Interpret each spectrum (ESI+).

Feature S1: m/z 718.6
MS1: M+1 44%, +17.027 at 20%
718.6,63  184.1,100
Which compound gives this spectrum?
Tentative composition C40H81NO7P+. This scan alone may not settle the call. It comes off at 1.8 min.

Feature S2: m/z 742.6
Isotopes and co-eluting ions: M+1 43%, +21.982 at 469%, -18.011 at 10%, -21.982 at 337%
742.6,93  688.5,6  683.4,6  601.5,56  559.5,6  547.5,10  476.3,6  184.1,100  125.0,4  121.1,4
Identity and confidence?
Tentative composition C42H81NO7P+. This spectrum alone may not be enough to confirm it. It comes off at 2.1 min.

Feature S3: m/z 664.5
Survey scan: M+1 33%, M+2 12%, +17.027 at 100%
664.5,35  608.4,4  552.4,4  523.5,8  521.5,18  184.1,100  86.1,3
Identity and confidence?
The ion is C36H75NO7P+. This scan alone may not settle the call. It comes off at 1.9 min.

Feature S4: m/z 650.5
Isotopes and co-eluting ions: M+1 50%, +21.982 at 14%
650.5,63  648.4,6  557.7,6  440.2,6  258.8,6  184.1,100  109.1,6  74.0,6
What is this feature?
Tentative composition C34H69NO8P+. This scan alone may not settle the call. It comes off at 2.1 min.

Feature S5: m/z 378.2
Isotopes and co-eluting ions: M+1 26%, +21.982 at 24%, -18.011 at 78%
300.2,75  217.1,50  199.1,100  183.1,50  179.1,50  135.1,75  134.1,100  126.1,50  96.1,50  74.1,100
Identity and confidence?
Tentative composition C19H28N3O5+. This spectrum alone may not be enough to confirm it. It comes off at 1.9 min.

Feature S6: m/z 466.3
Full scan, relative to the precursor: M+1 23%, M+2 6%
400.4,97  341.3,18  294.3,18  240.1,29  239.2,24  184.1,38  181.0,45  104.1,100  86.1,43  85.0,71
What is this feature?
Tentative composition C27H48NO5+. This spectrum alone may not be enough to confirm it. It comes off at 2.6 min.

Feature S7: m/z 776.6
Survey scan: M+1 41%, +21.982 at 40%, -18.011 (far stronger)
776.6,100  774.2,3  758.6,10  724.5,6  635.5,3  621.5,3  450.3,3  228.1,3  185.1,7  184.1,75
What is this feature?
Tentative composition C43H87NO8P+. This scan alone may not settle the call. It comes off at 1.9 min.

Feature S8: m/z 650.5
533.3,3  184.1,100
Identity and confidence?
Tentative composition C34H69NO8P+. This scan alone may not settle the call. It comes off at 2.0 min.

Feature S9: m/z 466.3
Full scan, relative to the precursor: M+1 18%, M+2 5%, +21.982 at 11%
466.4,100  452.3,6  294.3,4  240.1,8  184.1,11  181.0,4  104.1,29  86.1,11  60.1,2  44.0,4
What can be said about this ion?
Tentative composition C27H48NO5+. This spectrum alone may not be enough to confirm it. It comes off at 2.7 min.

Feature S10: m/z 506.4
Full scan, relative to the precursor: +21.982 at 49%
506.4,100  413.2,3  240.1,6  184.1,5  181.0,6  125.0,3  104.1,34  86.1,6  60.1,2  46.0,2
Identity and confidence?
Tentative composition C30H52NO5+. This spectrum alone may not be enough to confirm it. It comes off at 2.5 min.

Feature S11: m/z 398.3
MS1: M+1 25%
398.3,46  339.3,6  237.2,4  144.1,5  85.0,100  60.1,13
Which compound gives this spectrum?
Tentative composition C27H44NO+. This spectrum alone may not be enough to confirm it. It comes off at 2.6 min.

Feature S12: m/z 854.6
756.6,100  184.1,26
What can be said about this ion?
Tentatively the lipid PC 38:1 (C46H90NO8P, [M+K]+). Another ion of the same compound would help confirm this. Confidence 0.55. It comes off at 1.8 min.

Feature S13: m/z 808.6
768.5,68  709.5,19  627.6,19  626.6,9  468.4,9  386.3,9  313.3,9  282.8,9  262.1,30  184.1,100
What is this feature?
Tentative composition C45H79NO9P+. Confidence 0.57. It comes off at 2.2 min.

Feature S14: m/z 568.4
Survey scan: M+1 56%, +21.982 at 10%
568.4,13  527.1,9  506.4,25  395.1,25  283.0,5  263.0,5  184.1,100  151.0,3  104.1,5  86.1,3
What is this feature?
Tentative composition C27H55NO9P+. This scan alone may not settle the call. Confidence 0.87. It comes off at 2.6 min.

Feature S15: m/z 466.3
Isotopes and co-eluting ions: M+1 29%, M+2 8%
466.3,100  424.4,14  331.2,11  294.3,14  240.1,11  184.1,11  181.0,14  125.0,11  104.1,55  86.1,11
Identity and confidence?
Tentative composition C27H48NO5+. This spectrum alone may not be enough to confirm it. Confidence 0.74. It comes off at 2.6 min.

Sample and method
Sample origin: Homo sapiens
MS platform: ABI Sciex 6600 TripleTOF
Material: breast cancer cells
Strain: MCF-7
Genotype: YEATS5 knockdown
Run details: chromatography: Reversed phase; ACQUITY UPLC BEH Amide (100 x 2.1mm,1.7um); sample source: MCF-7 cell
Project: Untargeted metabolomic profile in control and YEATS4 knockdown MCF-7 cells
